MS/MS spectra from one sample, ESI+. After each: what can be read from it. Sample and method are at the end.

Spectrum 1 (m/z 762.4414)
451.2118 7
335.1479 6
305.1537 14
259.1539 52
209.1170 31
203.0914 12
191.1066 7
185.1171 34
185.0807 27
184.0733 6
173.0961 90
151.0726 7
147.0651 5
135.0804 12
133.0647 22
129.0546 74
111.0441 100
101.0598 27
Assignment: Fragments with one fitting formula: 135.0804 C9H11O+, 129.0546 C6H9O3+, 111.0441 C6H7O2+, 101.0598 C5H9O2+. RT = 15.0 min

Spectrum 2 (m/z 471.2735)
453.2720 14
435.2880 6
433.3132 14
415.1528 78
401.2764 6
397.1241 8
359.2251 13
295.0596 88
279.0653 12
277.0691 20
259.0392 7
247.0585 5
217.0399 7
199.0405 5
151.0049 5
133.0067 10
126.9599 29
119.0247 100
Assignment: Ion formula probably C28H39O6+. This scan alone may not settle the call. Some main peaks are unassigned, so the spectrum may be mixed. RT = 14.9 min

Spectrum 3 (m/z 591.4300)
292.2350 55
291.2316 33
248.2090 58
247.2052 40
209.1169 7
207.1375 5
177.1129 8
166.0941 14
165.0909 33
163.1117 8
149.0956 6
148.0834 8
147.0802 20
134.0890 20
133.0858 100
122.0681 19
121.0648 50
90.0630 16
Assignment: Fragments with one fitting formula: 163.1117 C11H15O+, 133.0858 C6H13O3+, 121.0648 C8H9O+. Often a marker: 133.0858 (polyethylene glycol unit); isomers are possible. RT = 14.9 min

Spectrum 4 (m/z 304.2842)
304.2848 100 precursor
286.2741 1 C17H36NO2+ (loss of H2O)
256.2635 10 C16H34NO+ (loss of CH4O2)
122.0812 9 C4H12NO3+
118.0861 1 C5H12NO2+
Assignment: Tentatively N,N-bis(2-hydroxyethyl)tridecan-1-amine oxide, CCCCCCCCCCCCC[N+]([O-])(CCO)CCO or a related isomer (C17H37NO3, [M+H]+). Likely class: Organonitrogen compounds. Estimated probability 0.52. RT = 15.1 min.
Chance of each structure for C17H37NO3 [M+H]+: 39% N,N-bis(2-hydroxyethyl)tridecan-1-amine oxide, CCCCCCCCCCCCC[N+]([O-])(CCO)CCO; 61% other

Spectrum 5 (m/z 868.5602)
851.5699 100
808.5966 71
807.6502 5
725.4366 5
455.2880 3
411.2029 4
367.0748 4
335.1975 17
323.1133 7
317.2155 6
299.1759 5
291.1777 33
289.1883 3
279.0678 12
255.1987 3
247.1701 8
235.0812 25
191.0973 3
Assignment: Composition C43H82NO16+; not identified further. This scan alone may not settle the call. Some main peaks are unassigned, so the spectrum may be mixed. RT = 14.9 min

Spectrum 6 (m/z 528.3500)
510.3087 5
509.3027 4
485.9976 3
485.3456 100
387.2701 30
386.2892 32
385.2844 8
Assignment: Neutral losses: HNCO to 485.3456. Candidate ion formulas, none certain: C32H50NO3S+ 0.25. RT = 15.3 min

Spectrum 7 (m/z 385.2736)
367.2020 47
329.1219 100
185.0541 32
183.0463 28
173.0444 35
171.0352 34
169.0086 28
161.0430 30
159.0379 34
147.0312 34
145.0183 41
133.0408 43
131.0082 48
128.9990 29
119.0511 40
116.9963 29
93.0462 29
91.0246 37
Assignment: Composition C25H37O3+; not identified further. This scan alone may not settle the call. Some main peaks are unassigned, so the spectrum may be mixed. RT = 15.2 min

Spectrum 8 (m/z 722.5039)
292.2348 6
291.2318 61 C19H31O2+
289.2531 4
273.2191 5
247.2055 43 C17H27O+
211.1317 3
209.1172 6 C12H17O3+
191.1073 7 C12H15O2+
177.1122 21 C8H17O4+
175.0965 6 C8H15O4+
165.0912 18 C10H13O2+
163.1123 5 C11H15O+
149.0954 8 C10H13O+
147.0804 15 C10H11O+
135.0798 3
133.0859 100 C6H13O3+
131.0704 9 C6H11O3+
121.0649 18 C8H9O+
Assignment: Tentatively CCCCCCCCCc1ccc(OCCOCCOCCOCCOCCOCCOCCOCCOCCOCCOCCO)cc1 or a related isomer (C37H68O12, [M+NH4]+). Estimated probability 0.53. RT = 15.1 min.
Chance of each structure for C37H68O12 [M+NH4]+: 39% CCCCCCCCCc1ccc(OCCOCCOCCOCCOCCOCCOCCOCCOCCOCCOCCO)cc1; 5% CCCCCCC(C)(C)c1ccc(OCCOCCOCCOCCOCCOCCOCCOCCOCCOCCOCCO)cc1; 5% CCC(C)CCC(CC)c1ccc(OCCOCCOCCOCCOCCOCCOCCOCCOCCOCCOCCO)cc1; 4% CCCCCC(C)(CC)c1ccc(OCCOCCOCCOCCOCCOCCOCCOCCOCCOCCOCCO)cc1; 47% other

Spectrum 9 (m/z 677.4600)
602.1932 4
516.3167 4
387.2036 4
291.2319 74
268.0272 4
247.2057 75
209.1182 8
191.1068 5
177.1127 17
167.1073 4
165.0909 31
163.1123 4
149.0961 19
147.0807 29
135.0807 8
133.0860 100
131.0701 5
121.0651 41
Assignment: Fragments with one fitting formula: 149.0961 C10H13O+, 135.0807 C9H11O+, 133.0860 C6H13O3+, 131.0701 C6H11O3+, 121.0651 C8H9O+. Often a marker: 133.0860 (polyethylene glycol unit); isomers are possible. RT = 15.3 min

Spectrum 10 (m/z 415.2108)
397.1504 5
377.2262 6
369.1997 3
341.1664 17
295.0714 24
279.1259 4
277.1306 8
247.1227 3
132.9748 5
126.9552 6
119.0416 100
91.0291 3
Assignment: Ion formula probably C24H31O6+. This ion alone may not settle the call. Some main peaks are unassigned, so the spectrum may be mixed. RT = 14.8 min

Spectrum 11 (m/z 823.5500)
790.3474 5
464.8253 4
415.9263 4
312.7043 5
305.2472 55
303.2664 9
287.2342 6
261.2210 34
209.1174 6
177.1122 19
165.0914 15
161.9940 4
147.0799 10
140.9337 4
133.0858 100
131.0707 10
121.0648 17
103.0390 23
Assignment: Fragments with one fitting formula: 165.0914 C10H13O2+, 133.0858 C6H13O3+, 131.0707 C6H11O3+, 121.0648 C8H9O+, 103.0390 C4H7O3+. Often a marker: 133.0858 (polyethylene glycol unit); isomers are possible. RT = 15.0 min

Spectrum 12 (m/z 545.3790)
440.2209 3
396.2123 3
359.2063 10 C18H31O7+
340.2571 5
291.2318 39 C19H31O2+
247.2056 34 C17H27O+
209.1170 16 C12H17O3+
184.0732 8
177.1124 11
167.1060 4
165.0910 48 C10H13O2+
163.1107 5 C11H15O+
147.0803 8 C10H11O+
146.9820 10
133.0858 49
133.0647 10 C9H9O+
121.0648 47 C8H9O+
119.0855 100 C9H11+
Assignment: Ion C28H53N2O8+, likely [M+NH4]+ of C28H49NO8; structure open. Estimated probability 0.89. RT = 14.9 min.
Chance of each structure for C28H49NO8 [M+NH4]+: 16% CCCCCCCCCc1ccc(OCCOCCOCCOCCOCCOCCOC(N)=O)cc1 (in silico); 84% other

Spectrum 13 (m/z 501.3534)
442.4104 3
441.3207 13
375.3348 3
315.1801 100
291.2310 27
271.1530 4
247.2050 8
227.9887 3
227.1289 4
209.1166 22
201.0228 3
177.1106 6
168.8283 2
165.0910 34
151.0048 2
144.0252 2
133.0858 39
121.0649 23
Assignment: Fragments with one fitting formula: 133.0858 C6H13O3+, 121.0649 C8H9O+. Often a marker: 133.0858 (polyethylene glycol unit); isomers are possible. Candidate ion formulas, none certain: C26H49N2O7+ 0.15. RT = 15.2 min

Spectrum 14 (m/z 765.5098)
667.3141 5
565.5854 5
544.2166 5
539.4210 5
447.1741 5
412.9432 5
388.4155 5
324.8277 5
291.2316 65 C19H31O2+
253.1159 5
247.2048 40 C17H27O+
209.1170 6 C12H17O3+
177.1124 20 C8H17O4+
165.0916 14 C10H13O2+
147.0795 6 C10H11O+
133.0858 100 C6H13O3+
131.0693 10 C6H11O3+
121.0648 15 C8H9O+
Assignment: Ion formula probably C38H73N2O13+. Estimated probability 0.56. RT = 14.8 min

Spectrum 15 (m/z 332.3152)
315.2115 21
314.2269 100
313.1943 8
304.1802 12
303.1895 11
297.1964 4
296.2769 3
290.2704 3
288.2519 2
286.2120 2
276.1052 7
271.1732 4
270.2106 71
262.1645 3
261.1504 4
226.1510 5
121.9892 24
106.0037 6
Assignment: Ion formula probably C19H42NO3+. Some main peaks are unassigned, so the spectrum may be mixed. RT = 14.9 min

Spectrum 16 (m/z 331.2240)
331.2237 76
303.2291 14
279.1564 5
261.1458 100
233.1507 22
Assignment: Neutral losses: CO to 303.2291. Candidate ion formulas, none certain: C19H32NaO3+ 0.42. RT = 15.2 min

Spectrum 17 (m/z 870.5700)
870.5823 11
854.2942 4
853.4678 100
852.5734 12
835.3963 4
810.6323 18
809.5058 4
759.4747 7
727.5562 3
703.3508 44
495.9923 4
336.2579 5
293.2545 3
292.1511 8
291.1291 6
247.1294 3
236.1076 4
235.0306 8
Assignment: Ion formula probably C43H82NO16+. What was isolated is the M+2 isotope of that ion. RT = 15.1 min

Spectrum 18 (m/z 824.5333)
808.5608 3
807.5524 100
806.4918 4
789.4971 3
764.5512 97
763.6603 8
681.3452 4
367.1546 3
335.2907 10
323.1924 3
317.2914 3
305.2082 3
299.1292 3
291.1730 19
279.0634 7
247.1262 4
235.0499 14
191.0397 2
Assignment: Composition C41H78NO15+; not identified further. This scan alone may not settle the call. Some main peaks are unassigned, so the spectrum may be mixed. RT = 14.9 min

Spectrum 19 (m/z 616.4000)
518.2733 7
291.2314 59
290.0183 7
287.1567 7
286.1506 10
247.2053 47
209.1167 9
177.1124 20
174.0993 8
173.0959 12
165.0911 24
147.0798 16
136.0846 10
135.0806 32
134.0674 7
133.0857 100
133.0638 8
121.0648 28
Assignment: Fragments with one fitting formula: 135.0806 C9H11O+, 121.0648 C8H9O+. RT = 14.8 min

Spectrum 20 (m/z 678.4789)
292.2350 5
291.2317 66 C19H31O2+
289.2523 4
273.2214 6 C19H29O+
247.2056 40 C17H27O+
211.1331 4
209.1169 8 C12H17O3+
193.1223 4 C12H17O2+
191.1063 6 C12H15O2+
177.1122 19 C8H17O4+
165.0910 22 C10H13O2+
163.1120 5 C11H15O+
149.0960 10 C10H13O+
147.0803 14 C10H11O+
135.0803 9 C9H11O+
133.0858 100 C6H13O3+
131.0701 8 C6H11O3+
121.0648 21 C8H9O+
Assignment: Tentatively CCCCCCCCCc1ccc(OCCOCCOCCOCCOCCOCCOCCOCCOCCOCCO)cc1 or a related isomer (C35H64O11, [M+NH4]+). Likely class: Phenol ethers. Estimated probability 0.53. RT = 15.3 min.
Chance of each structure for C35H64O11 [M+NH4]+: 34% CCCCCCCCCc1ccc(OCCOCCOCCOCCOCCOCCOCCOCCOCCOCCO)cc1; 6% CC(C)CC(C)CC(C)c1ccc(OCCOCCOCCOCCOCCOCCOCCOCCOCCOCCO)cc1; 6% CCC(C)CCC(CC)c1ccc(OCCOCCOCCOCCOCCOCCOCCOCCOCCOCCO)cc1; 4% CCCCCCC(C)(C)c1ccc(OCCOCCOCCOCCOCCOCCOCCOCCOCCOCCO)cc1; 3% CC(C)CCCCCCc1ccc(OCCOCCOCCOCCOCCOCCOCCOCCOCCOCCO)cc1; 47% other

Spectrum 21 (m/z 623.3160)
623.3163 77 precursor
605.3055 13 C27H51NaO11P+ (loss of H2O)
461.2631 28 C21H43NaO7P+
443.2530 95 C21H41NaO6P+
381.2967 7 C21H42NaO4+
357.0550 10 C9H19NaO11P+
341.3045 85 C21H41O3+
283.0187 100 C6H13NaO9P+
265.0082 51 C6H11NaO8P+
203.0526 17 C6H12NaO6+
176.9923 14 C3H7NaO5P+
120.9663 2
Assignment: Likely the lipid LPI 18:0 (C27H53O12P, [M+Na]+). Estimated probability 0.74. RT = 14.8 min

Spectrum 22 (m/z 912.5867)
895.5869 100 C45H85NO16+•
852.5594 30
769.4694 5
499.3324 5
411.2558 4
387.2086 3
367.1893 6 C23H27O4+
343.3302 4
335.2296 16
323.2191 5
317.2675 8 C18H37O4+
299.2479 4
291.1695 31
279.0779 9
273.2363 3
255.1497 4
247.2306 9
235.1035 25
Assignment: Ion formula probably C45H86NO17+. This scan alone may not settle the call. Estimated probability 0.80. RT = 14.8 min

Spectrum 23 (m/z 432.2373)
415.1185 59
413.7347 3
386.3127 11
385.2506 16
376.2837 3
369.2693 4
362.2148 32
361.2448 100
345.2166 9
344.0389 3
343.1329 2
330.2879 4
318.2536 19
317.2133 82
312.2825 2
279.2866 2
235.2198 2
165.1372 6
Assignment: Ion formula probably C24H34NO6+. This scan alone may not settle the call. Some main peaks are unassigned, so the spectrum may be mixed. RT = 14.8 min

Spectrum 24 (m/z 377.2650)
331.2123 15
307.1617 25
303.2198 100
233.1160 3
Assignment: Ion formula probably C21H38NaO4+. This scan alone may not settle the call. Some main peaks are unassigned, so the spectrum may be mixed. RT = 14.9 min

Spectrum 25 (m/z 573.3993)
291.2316 74 C19H31O2+
289.2527 3
273.2213 4
247.2054 67 C17H27O+
209.1169 10 C12H17O3+
193.1223 4 C12H17O2+
191.1062 3
177.1121 14
165.0910 39 C10H13O2+
163.1117 7 C11H15O+
149.0959 11 C10H13O+
147.0803 20 C10H11O+
135.0802 4
133.0858 100
131.0704 5 C6H11O3+
121.0648 51 C8H9O+
102.1278 6
93.0698 2
Assignment: Tentatively CCCCCCCCCc1ccc(OCCOCCOCCOCCOCCOCCOCCOCCO)cc1 (C31H56O9, [M+H]+). Estimated probability 0.54. RT = 14.7 min.
Chance of each structure for C31H56O9 [M+H]+: 54% CCCCCCCCCc1ccc(OCCOCCOCCOCCOCCOCCOCCOCCO)cc1; 3% CCCCCCC(C)(C)c1ccc(OCCOCCOCCOCCOCCOCCOCCOCCO)cc1; 3% CCC(C)CCC(CC)c1ccc(OCCOCCOCCOCCOCCOCCOCCOCCO)cc1; 40% other

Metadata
Source: Homo sapiens
Acquired on: LTQ Orbitrap Velos
Preparation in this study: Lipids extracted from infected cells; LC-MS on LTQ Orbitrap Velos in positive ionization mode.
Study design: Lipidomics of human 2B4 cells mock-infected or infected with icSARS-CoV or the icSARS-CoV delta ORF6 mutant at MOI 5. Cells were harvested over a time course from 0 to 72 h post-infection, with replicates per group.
Treatment: icSARS-CoV delta ORF6 mutant infection
Time: 48 h post-infection
Dose: MOI 5
Method: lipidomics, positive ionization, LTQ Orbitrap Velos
Material: cells
Strain: 2B4
Dataset: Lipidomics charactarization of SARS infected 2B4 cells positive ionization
Keywords: proteomics
